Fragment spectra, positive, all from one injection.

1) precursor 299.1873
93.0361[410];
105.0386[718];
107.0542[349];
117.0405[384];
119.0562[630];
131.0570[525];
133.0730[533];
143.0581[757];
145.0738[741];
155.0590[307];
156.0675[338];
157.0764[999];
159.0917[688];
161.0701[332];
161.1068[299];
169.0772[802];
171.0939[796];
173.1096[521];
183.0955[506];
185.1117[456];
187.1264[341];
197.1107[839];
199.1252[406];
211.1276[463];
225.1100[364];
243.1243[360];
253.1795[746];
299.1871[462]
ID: Precursor loses C4H8 to 243.1243. Low-mass fragments fit 161.1068 C10H13N2+, 159.0917 C10H11N2+, 157.0764 C10H9N2+. No confident formula. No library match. Retention 5.5 min.

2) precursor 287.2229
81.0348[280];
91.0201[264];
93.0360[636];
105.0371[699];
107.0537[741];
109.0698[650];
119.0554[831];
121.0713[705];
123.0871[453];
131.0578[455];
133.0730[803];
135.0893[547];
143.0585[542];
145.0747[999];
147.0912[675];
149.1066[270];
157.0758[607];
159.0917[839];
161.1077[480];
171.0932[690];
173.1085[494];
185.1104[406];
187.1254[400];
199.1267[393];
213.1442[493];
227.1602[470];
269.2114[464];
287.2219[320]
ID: Precursor loses H2O to 269.2114. Low-mass fragments fit 161.1077 C10H13N2+, 159.0917 C10H11N2+, 157.0758 C10H9N2+. No confident formula. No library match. Retention 5.5 min.

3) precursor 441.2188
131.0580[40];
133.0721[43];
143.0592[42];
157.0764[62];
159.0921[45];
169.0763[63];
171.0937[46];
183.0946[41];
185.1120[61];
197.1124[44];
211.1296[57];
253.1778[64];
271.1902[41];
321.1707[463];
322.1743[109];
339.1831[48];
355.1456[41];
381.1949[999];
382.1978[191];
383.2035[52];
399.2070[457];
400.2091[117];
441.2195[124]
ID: Precursor loses C2H2O to 399.2070. Low-mass fragments fit 169.0763 C11H9N2+, 157.0764 C10H9N2+. No confident formula. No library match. Retention 5.6 min.

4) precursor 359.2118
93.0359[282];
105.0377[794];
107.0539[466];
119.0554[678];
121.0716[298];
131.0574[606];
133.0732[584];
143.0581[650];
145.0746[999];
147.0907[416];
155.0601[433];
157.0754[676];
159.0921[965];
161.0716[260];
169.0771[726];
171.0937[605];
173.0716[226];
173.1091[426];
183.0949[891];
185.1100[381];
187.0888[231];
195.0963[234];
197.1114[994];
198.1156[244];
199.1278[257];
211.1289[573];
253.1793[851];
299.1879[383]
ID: Low-mass fragments fit 159.0921 C10H11N2+. No confident formula. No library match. Retention 5.6 min.

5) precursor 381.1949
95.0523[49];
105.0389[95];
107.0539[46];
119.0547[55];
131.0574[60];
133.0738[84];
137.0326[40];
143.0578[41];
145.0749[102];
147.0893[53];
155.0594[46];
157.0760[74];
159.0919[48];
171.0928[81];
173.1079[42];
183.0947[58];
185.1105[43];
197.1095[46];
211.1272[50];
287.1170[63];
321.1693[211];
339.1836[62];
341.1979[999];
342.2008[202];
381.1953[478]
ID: Ion formula probably C19H22FN8+. A better scan would help confirm this. Much of the strong signal is not assigned to this ion. Retention 5.6 min.

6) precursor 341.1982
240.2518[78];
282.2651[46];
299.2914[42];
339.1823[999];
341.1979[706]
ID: Formula candidates: C19H25N4O2+ (34% of fragment height). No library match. Retention 5.6 min.

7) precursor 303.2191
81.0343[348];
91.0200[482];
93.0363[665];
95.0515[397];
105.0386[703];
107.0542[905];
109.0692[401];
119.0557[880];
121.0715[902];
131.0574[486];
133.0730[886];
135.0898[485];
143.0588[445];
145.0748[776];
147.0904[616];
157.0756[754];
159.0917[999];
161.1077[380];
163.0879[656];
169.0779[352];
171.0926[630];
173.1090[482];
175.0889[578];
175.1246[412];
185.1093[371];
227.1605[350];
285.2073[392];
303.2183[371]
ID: Precursor loses H2O to 285.2073. Low-mass fragments fit 161.1077 C10H13N2+, 159.0917 C10H11N2+, 157.0756 C10H9N2+. No confident formula. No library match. Retention 5.6 min.

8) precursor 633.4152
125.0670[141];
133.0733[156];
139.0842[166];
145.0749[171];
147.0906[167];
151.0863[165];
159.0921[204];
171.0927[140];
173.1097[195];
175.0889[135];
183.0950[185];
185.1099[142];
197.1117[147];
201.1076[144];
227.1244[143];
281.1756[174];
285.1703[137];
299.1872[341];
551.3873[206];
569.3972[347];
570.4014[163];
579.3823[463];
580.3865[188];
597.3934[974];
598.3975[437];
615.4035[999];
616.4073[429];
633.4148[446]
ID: Ion formula probably C40H57O6+. This ion alone may not settle the call. Retention 5.8 min.

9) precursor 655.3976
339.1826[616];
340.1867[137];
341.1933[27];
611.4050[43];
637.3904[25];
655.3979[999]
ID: C40H56NaO6+; most likely C40H56O6 as [M+Na]+. No structure assigned. Retention 5.8 min.

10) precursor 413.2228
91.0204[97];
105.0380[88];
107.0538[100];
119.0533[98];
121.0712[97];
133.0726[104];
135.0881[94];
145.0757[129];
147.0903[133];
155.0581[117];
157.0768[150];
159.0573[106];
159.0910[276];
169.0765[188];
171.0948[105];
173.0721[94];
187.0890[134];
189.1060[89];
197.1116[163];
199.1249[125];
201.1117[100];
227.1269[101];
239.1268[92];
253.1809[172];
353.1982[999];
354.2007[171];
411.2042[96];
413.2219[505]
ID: Low-mass fragments fit 169.0765 C11H9N2+, 145.0757 C9H9N2+. No confident formula. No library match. Retention 5.8 min.

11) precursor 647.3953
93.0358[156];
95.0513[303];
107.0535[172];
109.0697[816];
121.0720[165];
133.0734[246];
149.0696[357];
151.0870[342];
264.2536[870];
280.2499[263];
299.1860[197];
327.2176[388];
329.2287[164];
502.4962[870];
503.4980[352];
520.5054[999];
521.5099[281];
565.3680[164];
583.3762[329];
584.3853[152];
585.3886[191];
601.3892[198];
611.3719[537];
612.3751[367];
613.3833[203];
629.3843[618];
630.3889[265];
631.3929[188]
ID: Precursor loses H2O to 629.3843, 2 H2O to 611.3719, CH2O2 to 601.3892. Low-mass fragments fit 151.0870 C8H11N2O+. No confident formula. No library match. Retention 6.0 min.

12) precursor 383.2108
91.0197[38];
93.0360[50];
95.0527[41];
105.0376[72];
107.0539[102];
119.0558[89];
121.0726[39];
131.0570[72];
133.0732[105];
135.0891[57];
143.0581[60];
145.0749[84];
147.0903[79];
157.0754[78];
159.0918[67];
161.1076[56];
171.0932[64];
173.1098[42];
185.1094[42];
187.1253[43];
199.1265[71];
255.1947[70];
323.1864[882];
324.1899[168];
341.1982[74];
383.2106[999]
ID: Low-mass fragments fit 161.1076 C10H13N2+, 159.0918 C10H11N2+. No confident formula. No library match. Retention 6.0 min.

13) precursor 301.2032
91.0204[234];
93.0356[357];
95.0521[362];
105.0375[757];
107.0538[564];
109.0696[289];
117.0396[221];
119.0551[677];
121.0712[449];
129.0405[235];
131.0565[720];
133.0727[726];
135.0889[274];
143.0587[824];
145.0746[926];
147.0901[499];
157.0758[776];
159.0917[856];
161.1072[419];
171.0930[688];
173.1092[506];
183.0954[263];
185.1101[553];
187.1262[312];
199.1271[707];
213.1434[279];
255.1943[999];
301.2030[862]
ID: Low-mass fragments fit 161.1072 C10H13N2+, 159.0917 C10H11N2+, 157.0758 C10H9N2+. No confident formula. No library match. Retention 6.0 min.

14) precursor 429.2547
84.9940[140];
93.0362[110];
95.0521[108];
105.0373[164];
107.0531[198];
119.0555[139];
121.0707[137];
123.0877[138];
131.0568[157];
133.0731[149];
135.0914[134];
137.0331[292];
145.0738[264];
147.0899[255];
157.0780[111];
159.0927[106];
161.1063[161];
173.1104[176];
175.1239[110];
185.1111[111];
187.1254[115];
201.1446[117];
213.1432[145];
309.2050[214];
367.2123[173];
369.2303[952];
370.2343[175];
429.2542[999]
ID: Low-mass fragments fit 135.0914 C8H11N2+. No confident formula. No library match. Retention 6.1 min.

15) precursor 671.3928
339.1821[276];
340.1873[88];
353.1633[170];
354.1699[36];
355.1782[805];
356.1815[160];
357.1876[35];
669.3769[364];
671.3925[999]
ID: Ion formula probably C40H56NaO7+. This ion alone may not settle the call. Retention 6.1 min.

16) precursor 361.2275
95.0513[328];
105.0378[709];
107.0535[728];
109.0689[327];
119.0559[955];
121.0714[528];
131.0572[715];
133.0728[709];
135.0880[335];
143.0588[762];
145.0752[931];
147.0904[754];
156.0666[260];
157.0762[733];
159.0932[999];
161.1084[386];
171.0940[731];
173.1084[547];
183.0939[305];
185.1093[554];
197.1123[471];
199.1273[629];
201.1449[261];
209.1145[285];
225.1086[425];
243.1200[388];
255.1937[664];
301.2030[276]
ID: Low-mass fragments fit 157.0762 C10H9N2+. No confident formula. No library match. Retention 6.1 min.

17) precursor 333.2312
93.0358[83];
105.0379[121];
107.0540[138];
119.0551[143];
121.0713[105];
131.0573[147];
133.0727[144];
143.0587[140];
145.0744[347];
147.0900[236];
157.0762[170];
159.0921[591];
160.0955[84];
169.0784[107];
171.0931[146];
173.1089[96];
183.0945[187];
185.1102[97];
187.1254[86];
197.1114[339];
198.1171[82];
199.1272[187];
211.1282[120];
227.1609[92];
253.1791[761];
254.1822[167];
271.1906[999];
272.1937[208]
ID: Low-mass fragments fit 159.0921 C10H11N2+, 157.0762 C10H9N2+. No confident formula. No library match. Retention 6.1 min.

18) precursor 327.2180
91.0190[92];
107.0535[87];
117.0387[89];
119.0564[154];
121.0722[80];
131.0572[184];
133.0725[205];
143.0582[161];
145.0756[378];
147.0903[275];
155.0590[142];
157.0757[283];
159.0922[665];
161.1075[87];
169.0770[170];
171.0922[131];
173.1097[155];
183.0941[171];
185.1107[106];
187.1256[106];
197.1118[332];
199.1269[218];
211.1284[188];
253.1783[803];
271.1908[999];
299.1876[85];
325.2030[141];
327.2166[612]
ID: Low-mass fragments fit 171.0922 C11H11N2+, 161.1075 C10H13N2+, 159.0922 C10H11N2+, 157.0757 C10H9N2+, 145.0756 C9H9N2+. No confident formula. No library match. Retention 6.1 min.

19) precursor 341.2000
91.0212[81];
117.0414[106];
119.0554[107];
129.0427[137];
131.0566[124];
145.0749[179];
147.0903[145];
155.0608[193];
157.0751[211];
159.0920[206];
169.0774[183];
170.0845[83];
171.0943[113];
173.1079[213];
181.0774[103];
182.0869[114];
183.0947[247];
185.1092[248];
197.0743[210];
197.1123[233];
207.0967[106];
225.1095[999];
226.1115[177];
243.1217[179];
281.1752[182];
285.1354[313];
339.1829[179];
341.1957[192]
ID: Low-mass fragments fit 173.1079 C11H13N2+, 159.0920 C10H11N2+, 155.0608 C10H7N2+. No confident formula. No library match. Retention 6.2 min.

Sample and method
Species: Sarcophyton glaucum
MS platform: maXis
Preparation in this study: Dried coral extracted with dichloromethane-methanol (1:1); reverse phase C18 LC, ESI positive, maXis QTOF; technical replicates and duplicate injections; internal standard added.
Study design: Crude extracts of Sarcophyton soft corals collected around Palau were profiled by LC-MS/MS to explore cembranoid diterpene chemistry. Samples cover two species and genetic clades from several reef sites, alongside reference cembranoid standards and blanks.
Method: C18 reverse phase, ESI positive, maXis
Material: soft coral crude extract
Latitude and longitude as deposited: 7.18 N, 134.36 E
Setting: Wonder Channel
Strain: S. glaucum clade F
Extract: dichloromethane-methanol (1:1)
Data set: Sarcophyton coral samples from Palau
MassIVE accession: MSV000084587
